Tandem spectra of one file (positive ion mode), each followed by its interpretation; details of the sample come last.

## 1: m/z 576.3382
67.0551 (9, C5H7+), 69.0343 (8, C4H5O+), 71.0864 (10, C5H11+), 79.0550 (8, C6H7+), 81.0707 (9, C6H9+), 85.0291 (11, C4H5O2+), 86.0608 (25, C4H8NO+), 91.0549 (11, C7H7+), 93.0705 (11, C7H9+), 95.0861 (15, C7H11+), 99.0810 (12, C6H11O+), 116.1074 (61, C6H14NO+), 119.0859 (14, C9H11+), 137.0963 (9, C9H13O+), 214.1804 (60, C12H24NO2+), 275.2006 (13, C18H27O2+), 280.1909 (8, C16H26NO3+), 316.2121 (100, C16H30NO5+), 376.2330 (8, C18H34NO7+), 414.2852 (31, C22H40NO6+), 478.2651 (29, C22H40NO10+ (loss of C6H10O)), 576.3378 (18, C28H50NO11+ (precursor))
Result: Ion formula probably C28H50NO11+. Confidence 0.81. Collision energy 27.5.

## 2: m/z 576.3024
67.0551 (16, C5H7+), 79.0550 (19, C6H7+), 81.0706 (18, C6H9+), 85.0291 (11, C4H5O2+), 86.0608 (27, C4H8NO+), 91.0548 (19, C7H7+), 93.0705 (25, C7H9+), 95.0862 (25, C7H11+), 99.0809 (11, C6H11O+), 105.0704 (17, C8H9+), 107.0861 (10, C8H11+), 109.1016 (13, C8H13+), 116.1074 (63, C6H14NO+), 119.0858 (23, C9H11+), 121.1015 (18, C9H13+), 133.1013 (11, C10H13+), 137.0962 (10, C9H13O+), 214.1802 (55, C12H24NO2+), 275.2010 (27, C18H27O2+), 316.2120 (100, C16H30NO5+), 414.2853 (31, C22H40NO6+), 478.2652 (29, C22H40NO10+ (loss of C5H6O2))
Result: Ion formula probably C27H46NO12+. Confidence 0.69. Collision energy 27.5.

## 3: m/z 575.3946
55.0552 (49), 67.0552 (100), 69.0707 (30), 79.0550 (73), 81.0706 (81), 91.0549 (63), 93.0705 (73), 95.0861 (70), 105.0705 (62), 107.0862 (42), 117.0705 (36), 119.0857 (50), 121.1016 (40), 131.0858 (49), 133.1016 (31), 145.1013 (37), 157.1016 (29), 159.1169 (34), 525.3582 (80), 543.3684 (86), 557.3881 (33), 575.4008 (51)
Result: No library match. Formula: undetermined. Precursor loses CH4O to 543.3684. Fragments with one fitting formula: 159.1169 C12H15+, 157.1016 C12H13+, 145.1013 C11H13+, 133.1016 C10H13+, 131.0858 C10H11+, 121.1016 C9H13+, 119.0857 C9H11+, 117.0705 C9H9+, 107.0862 C8H11+, 105.0705 C8H9+, 95.0861 C7H11+, 93.0705 C7H9+, 91.0549 C7H7+, 81.0706 C6H9+. Collision energy 27.5.

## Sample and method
Organism listed for the study: Calystegia hederacea
Instrument: Q Exactive
Title: Reference metabolome of Calystegia hederacea, several tissues, redundant spectra removed
